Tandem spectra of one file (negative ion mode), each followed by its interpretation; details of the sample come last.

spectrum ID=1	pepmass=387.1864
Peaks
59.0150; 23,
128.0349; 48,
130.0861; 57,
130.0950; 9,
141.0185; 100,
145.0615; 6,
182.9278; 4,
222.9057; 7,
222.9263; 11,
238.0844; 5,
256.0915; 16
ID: Small ions: 59.0150 C2H3O2-. Ranked ion formulas (unconfirmed): C16H27N4O7- 0.26. RT 5.9 min. Collision energy 30.

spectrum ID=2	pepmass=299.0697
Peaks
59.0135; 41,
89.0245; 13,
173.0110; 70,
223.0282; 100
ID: Tentatively gamma-Glutamylmethionine, CSCCC(NC(=O)CCC(N)C(=O)O)C(=O)O (C10H18N2O5S, [M+Na-2H]-). Another ion of the same compound would help confirm this. The spectrum may be mixed. RT 5.8 min. Collision energy 30.
Assigned peaks: 59.0135 C2H3O2-; 89.0245 C3H5O3-

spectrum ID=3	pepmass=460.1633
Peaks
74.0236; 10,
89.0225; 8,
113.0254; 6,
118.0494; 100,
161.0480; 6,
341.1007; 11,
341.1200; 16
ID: Tentative composition C16H30NO14-. RT 5.9 min. Collision energy 30.
Assigned peaks: 74.0236 C2H4NO2-; 89.0225 C3H5O3-; 113.0254 C5H5O3-; 118.0494 C4H8NO3-

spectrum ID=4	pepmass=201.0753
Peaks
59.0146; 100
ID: Tentative composition C9H13O5-. The spectrum may be mixed. RT 5.8 min. Collision energy 30.
Assigned peaks: 59.0146 C2H3O2-

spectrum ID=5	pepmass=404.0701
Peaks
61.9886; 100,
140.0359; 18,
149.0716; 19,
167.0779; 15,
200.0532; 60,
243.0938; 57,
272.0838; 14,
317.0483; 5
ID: Ranked ion formulas (unconfirmed): C21H14N3O4S- 0.22; C15H19NO10P- 0.12. The spectrum may be mixed. RT 5.8 min. Collision energy 30.

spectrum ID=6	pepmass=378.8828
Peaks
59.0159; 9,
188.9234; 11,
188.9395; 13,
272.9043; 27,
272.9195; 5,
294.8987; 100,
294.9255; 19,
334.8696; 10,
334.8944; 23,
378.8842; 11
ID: Likely inorganic or metal-containing ion. A better scan would help confirm this. RT 5.9 min. Collision energy 30.

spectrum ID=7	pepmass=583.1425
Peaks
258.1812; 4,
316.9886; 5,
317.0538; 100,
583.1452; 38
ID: Ranked ion formulas (unconfirmed): C22H32O16P- 0.28. RT 5.8 min. Collision energy 30.

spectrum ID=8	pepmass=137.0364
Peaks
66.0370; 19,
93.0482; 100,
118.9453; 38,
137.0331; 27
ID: Composition C6H5N2O2-; not identified further. May be an in-source fragment. RT 5.7 min. Collision energy 30.

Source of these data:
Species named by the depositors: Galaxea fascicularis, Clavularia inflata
Acquired on: ABI Sciex 6600 TripleTOF
This injection: treatment: heat stress (33 °C); time: 72 h; material: whole coral holobiont; method: HILIC, negative mode; chromatography: HILIC; ACQUITY UPLC BEH Amide (100 x 2.1mm,1.7um)
Title: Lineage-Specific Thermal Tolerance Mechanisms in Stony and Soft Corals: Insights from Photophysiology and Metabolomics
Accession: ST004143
